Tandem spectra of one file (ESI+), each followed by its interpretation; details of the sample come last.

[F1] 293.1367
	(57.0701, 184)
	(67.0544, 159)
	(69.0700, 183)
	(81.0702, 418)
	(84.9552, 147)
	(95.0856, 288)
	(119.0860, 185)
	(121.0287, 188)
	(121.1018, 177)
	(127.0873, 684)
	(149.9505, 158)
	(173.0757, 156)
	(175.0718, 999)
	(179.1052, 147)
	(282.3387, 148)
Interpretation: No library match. No confident formula. Small ions: 119.0860 C9H11+, 95.0856 C7H11+, 81.0702 C6H9+, 69.0700 C5H9+, 67.0544 C5H7+, 57.0701 C4H9+. Elutes at 5.6 min.

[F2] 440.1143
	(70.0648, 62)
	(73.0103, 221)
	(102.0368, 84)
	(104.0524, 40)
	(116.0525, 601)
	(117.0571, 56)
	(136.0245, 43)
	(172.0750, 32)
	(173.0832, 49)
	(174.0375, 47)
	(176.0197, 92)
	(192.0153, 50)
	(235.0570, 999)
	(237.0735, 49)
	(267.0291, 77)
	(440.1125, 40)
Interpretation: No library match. No confident formula. Small ions: 70.0648 C4H8N+. Elutes at 5.6 min.

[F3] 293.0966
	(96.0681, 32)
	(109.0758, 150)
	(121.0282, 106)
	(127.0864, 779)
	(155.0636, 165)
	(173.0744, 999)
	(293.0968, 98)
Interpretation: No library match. Formula candidates: C14H17N2O3S+ (86% of fragment height). The first would be C14H16N2O3S as [M+H]+. Under C14H17N2O3S+: main product ions: 173.0744 C7H13N2OS+, 155.0636 C7H11N2S+, 127.0864 C6H11N2O+, 121.0282 C7H5O2+, 109.0758 C6H9N2+. Elutes at 5.6 min.

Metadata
Organism: Streptomyces coelicolor
MS platform: Orbitrap ID-X
Method: Orbitrap ID-X LC-MS/MS
Extract: ethyl acetate
Title: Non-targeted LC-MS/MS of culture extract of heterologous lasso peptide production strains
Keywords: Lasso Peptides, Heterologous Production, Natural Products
